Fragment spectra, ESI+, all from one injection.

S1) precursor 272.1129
m_z = 89.060 height = 43 assignment = C4H9O2+ loss of C8H9NO4
m_z = 107.070 height = 36 assignment = C4H11O3+ loss of C8H7NO3
m_z = 149.023 height = 100 assignment = C8H5O3+ loss of C4H13NO3
m_z = 193.050 height = 11 assignment = C10H9O4+ loss of C2H9NO2
m_z = 237.076 height = 6 assignment = C12H13O5+ loss of H2O + NH3
m_z = 237.112 height = 3
m_z = 255.122 height = 3
Best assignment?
Tentatively 2-[2-(2-hydroxyethoxy)ethoxycarbonyl]benzoic acid, O=C(O)c1ccccc1C(=O)OCCOCCO (C12H14O6, [M+NH4]+). Likely class: Benzene and substituted derivatives. Eluted at 269 s.
Possible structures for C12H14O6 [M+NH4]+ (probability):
0.65 2-[2-(2-hydroxyethoxy)ethoxycarbonyl]benzoic acid, O=C(O)c1ccccc1C(=O)OCCOCCO
0.35 other

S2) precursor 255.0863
m_z = 89.060 height = 35 assignment = C4H9O2+ loss of C8H6O4
m_z = 107.070 height = 19 assignment = C4H11O3+ loss of C8H4O3
m_z = 149.023 height = 100 assignment = C8H5O3+ loss of C4H10O3
m_z = 149.096 height = 3
m_z = 177.091 height = 3
m_z = 191.107 height = 4
m_z = 193.050 height = 10 assignment = C10H9O4+ loss of C2H6O2
m_z = 195.101 height = 2
m_z = 219.102 height = 3
m_z = 237.112 height = 4
What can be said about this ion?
Tentatively 2-[2-(2-hydroxyethoxy)ethoxycarbonyl]benzoic acid, O=C(O)c1ccccc1C(=O)OCCOCCO (C12H14O6, [M+H]+). Likely class: Benzene and substituted derivatives. Eluted at 270 s.
Possible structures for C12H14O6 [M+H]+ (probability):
0.56 2-[2-(2-hydroxyethoxy)ethoxycarbonyl]benzoic acid, O=C(O)c1ccccc1C(=O)OCCOCCO
0.05 bis(2-hydroxyethyl) benzene-1,2-dicarboxylate, O=C(OCCO)c1ccccc1C(=O)OCCO
0.39 other

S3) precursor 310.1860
m_z = 99.044 height = 100 assignment = C5H7O2+
m_z = 147.117 height = 3
m_z = 218.118 height = 8
m_z = 246.113 height = 9
m_z = 264.124 height = 3
m_z = 274.108 height = 3
m_z = 275.128 height = 3
m_z = 292.118 height = 14
m_z = 292.154 height = 4
m_z = 293.141 height = 4
Annotation?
Ion formula probably C13H28NO7+. Another ion of the same compound would help confirm this. Eluted at 270 s.

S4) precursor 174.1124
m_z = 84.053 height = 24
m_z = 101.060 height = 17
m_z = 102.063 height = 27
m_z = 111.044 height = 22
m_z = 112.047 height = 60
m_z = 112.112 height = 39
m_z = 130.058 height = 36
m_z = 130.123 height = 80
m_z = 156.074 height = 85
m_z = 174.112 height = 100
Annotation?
Composition C8H16NO3+; not identified further. A better scan would help confirm this. Eluted at 278 s.

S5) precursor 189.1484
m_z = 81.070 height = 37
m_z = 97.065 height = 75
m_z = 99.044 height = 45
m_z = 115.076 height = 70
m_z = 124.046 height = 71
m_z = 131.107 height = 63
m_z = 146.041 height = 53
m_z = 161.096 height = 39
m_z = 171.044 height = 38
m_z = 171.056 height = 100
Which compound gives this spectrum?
By mass alone: 131.107 C7H15O2+, 115.076 C6H11O2+. Eluted at 278 s.

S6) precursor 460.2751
m_z = 81.070 height = 4
m_z = 87.044 height = 9 assignment = C4H7O2+
m_z = 89.060 height = 74 assignment = C4H9O2+ from *CCOCCO
m_z = 99.081 height = 15 assignment = C6H11O+
m_z = 117.055 height = 100 assignment = C5H9O3+
m_z = 133.086 height = 52 assignment = C6H13O3+ from *CCOCCOCCO
m_z = 161.081 height = 11 assignment = C7H13O4+
m_z = 177.112 height = 12 assignment = C8H17O4+ from *CCOCCOCCOCCO
m_z = 327.201 height = 4
m_z = 443.292 height = 12
Which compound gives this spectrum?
Likely COC(=O)COCCOCCOCCOCCOCCOCCOCCOCCO (C19H38O11, [M+NH4]+). Likely class: Carboxylic acids and derivatives. Eluted at 278 s.
Possible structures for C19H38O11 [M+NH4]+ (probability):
0.72 COC(=O)COCCOCCOCCOCCOCCOCCOCCOCCO
0.05 O=C(O)CCOCCOCCOCCOCCOCCOCCOCCOCCO
0.23 other

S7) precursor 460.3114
m_z = 87.044 height = 15 assignment = C4H7O2+
m_z = 89.060 height = 93 assignment = C4H9O2+
m_z = 99.081 height = 19 assignment = C6H11O+
m_z = 117.055 height = 100 assignment = C5H9O3+
m_z = 133.086 height = 69 assignment = C6H13O3+
m_z = 161.081 height = 11 assignment = C7H13O4+
m_z = 177.112 height = 16 assignment = C8H17O4+
m_z = 379.138 height = 12
m_z = 425.139 height = 11
m_z = 443.290 height = 17
Annotation?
Likely formula C20H42O10 ([M+NH4]+, ion C20H46NO10+). Likely class: Organooxygen compounds. Eluted at 280 s.

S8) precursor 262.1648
m_z = 101.060 height = 63 assignment = C5H9O2+ loss of C7H15NO3
m_z = 167.070 height = 63 assignment = C9H11O3+ loss of C3H13NO2
m_z = 185.081 height = 51 assignment = C9H13O4+ loss of C3H11NO
m_z = 195.065 height = 51
m_z = 209.118 height = 66 assignment = C12H17O3+ loss of 2 H2O + NH3
m_z = 227.092 height = 100
m_z = 230.118 height = 79
m_z = 244.096 height = 48
m_z = 244.132 height = 59
m_z = 245.104 height = 57
Identity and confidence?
Composition C12H24NO5+; not identified further. A better scan would help confirm this. Eluted at 283 s.

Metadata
Source given for the study: environmental samples
Instrument: Q Exactive
Study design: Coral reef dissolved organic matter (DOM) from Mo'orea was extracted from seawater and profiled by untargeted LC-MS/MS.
Material: seawater DOM (PPL extract)
Setting: coral reef, Mo'orea
Method: Q Exactive LC-MS/MS, PPL extract
Project: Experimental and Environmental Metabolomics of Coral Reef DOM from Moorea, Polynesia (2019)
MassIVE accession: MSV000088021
